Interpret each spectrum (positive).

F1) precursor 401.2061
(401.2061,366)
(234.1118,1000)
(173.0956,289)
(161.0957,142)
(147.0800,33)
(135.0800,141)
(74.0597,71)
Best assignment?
Likely formula C22H28N2O5 ([M+H]+, ion C22H29N2O5+). Eluted at 513 s.
Ranked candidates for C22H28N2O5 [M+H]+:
CC(Cc1ccc(OCC2CNC(=O)O2)cc1)NCC(O)COc1ccccc1 (in silico): 0.20
something else: 0.80
Assigned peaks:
401.2061 C22H29N2O5+ (precursor)
234.1118 C13H16NO3+
173.0956 C12H13O+
161.0957 C11H13O+
135.0800 C9H11O+
74.0597 C3H8NO+

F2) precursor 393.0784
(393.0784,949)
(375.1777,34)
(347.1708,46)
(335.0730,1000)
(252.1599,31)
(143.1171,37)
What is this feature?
Likely formula C16H18O10 ([M+Na]+, ion C16H18NaO10+). Another ion of the same compound would help confirm this. Eluted at 514 s.
Assigned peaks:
393.0784 C16H18NaO10+ (precursor)
335.0730 C14H16NaO8+ (loss of C2H2O2)

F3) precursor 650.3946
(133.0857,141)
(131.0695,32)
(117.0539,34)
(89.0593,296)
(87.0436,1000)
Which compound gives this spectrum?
[M+NH4]+ of C28H56O15, probably CC(=O)OCCOCCOCCOCCOCCOCCOCCOCCOCCOCCOCCOCCOCCO. Class: Carboxylic acids and derivatives. Eluted at 517 s.
Ranked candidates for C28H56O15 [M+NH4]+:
CC(=O)OCCOCCOCCOCCOCCOCCOCCOCCOCCOCCOCCOCCOCCO: 0.74
something else: 0.26
Assigned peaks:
133.0857 C6H13O3+
89.0593 C4H9O2+
87.0436 C4H7O2+

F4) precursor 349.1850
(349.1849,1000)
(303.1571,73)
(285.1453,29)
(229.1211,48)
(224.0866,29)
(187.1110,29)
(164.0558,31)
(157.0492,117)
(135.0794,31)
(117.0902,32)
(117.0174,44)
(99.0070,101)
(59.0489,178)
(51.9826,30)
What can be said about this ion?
Likely formula C16H28O8 ([M+H]+, ion C16H29O8+). This scan alone may not settle the call. Eluted at 518 s.
Assigned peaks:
349.1849 C16H29O8+ (precursor)
229.1211 C15H17O2+
187.1110 C13H15O+
157.0492 C7H9O4+
135.0794 C9H11O+
117.0902 C6H13O2+
117.0174 C4H5O4+
99.0070 C4H3O3+
59.0489 C3H7O+

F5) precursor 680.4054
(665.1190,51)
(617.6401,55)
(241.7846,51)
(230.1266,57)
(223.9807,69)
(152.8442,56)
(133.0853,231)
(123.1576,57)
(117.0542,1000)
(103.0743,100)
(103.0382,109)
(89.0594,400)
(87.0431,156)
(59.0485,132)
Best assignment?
Tentatively COC(=O)COCCOCCOCCOCCOCCOCCOCCOCCOCCOCCOCCOCCOCCO (C29H58O16, [M+NH4]+). Class: Carboxylic acids and derivatives. Eluted at 520 s.
Ranked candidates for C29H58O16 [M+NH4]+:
COC(=O)COCCOCCOCCOCCOCCOCCOCCOCCOCCOCCOCCOCCOCCO: 0.63
O=C(O)CCOCCOCCOCCOCCOCCOCCOCCOCCOCCOCCOCCOCCOCCO: 0.03
something else: 0.34
Assigned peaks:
133.0853 C6H13O3+
117.0542 C5H9O3+
103.0743 C5H11O2+
103.0382 C4H7O3+
89.0594 C4H9O2+
87.0431 C4H7O2+
59.0485 C3H7O+

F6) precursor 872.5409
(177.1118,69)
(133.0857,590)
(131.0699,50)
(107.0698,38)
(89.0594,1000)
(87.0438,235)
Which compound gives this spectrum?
[M+NH4]+ of C38H78O20, probably OCCOCCOCCOCCOCCOCCOCCOCCOCCOCCOCCOCCOCCOCCOCCOCCOCCOCCOCCO. Class: Organooxygen compounds. Eluted at 523 s.
Ranked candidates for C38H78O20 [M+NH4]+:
OCCOCCOCCOCCOCCOCCOCCOCCOCCOCCOCCOCCOCCOCCOCCOCCOCCOCCOCCO: 0.73
something else: 0.27
Assigned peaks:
177.1118 C8H17O4+ (*CCOCCOCCOCCO)
133.0857 C6H13O3+ (*CCOCCOCCO)
131.0699 C6H11O3+
89.0594 C4H9O2+ (*CCOCCO)
87.0438 C4H7O2+

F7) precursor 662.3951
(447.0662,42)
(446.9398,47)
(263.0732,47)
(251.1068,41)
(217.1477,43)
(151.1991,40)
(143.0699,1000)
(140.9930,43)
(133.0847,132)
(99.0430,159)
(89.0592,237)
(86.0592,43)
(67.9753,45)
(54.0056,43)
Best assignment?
By mass alone: 143.0699 C7H11O3+, 89.0592 C4H9O2+. Possible markers: 89.0592 (polyethylene glycol unit). Eluted at 529 s.

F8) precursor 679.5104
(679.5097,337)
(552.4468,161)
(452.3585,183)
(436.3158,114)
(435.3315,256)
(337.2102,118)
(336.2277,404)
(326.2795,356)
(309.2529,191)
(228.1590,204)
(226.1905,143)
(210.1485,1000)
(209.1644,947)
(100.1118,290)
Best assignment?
[M+H]+ of C36H66N6O6; a weak lead is O=C1CCCCC(=O)NCCCCCCNC(=O)CCCCC(=O)NCCCCCCNC(=O)CCCCC(=O)NCCCCCCN1 or something close to it. Class: Lactams. Eluted at 535 s.
Ranked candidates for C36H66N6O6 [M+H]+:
O=C1CCCCC(=O)NCCCCCCNC(=O)CCCCC(=O)NCCCCCCNC(=O)CCCCC(=O)NCCCCCCN1: 0.35
something else: 0.65
Assigned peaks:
679.5097 C36H67N6O6+ (precursor)
552.4468 C30H58N5O4+
452.3585 C24H46N5O3+
436.3158 C24H42N3O4+
435.3315 C24H43N4O3+
337.2102 C16H27N5O3+•
336.2277 C18H30N3O3+
326.2795 C18H36N3O2+
309.2529 C18H33N2O2+
228.1590 C12H22NO3+
226.1905 C12H24N3O+
210.1485 C12H20NO2+
209.1644 C12H21N2O+
100.1118 C6H14N+

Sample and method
Source given for the study: environmental samples
MS platform: Q Exactive
Preparation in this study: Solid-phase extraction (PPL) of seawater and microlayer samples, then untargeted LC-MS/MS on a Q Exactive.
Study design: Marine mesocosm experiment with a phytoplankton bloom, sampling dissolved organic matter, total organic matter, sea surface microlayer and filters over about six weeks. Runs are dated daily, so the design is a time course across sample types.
Extract: solid-phase extraction (PPL)
Setting: seaspray mesocosm
Material: sea surface microlayer
Title: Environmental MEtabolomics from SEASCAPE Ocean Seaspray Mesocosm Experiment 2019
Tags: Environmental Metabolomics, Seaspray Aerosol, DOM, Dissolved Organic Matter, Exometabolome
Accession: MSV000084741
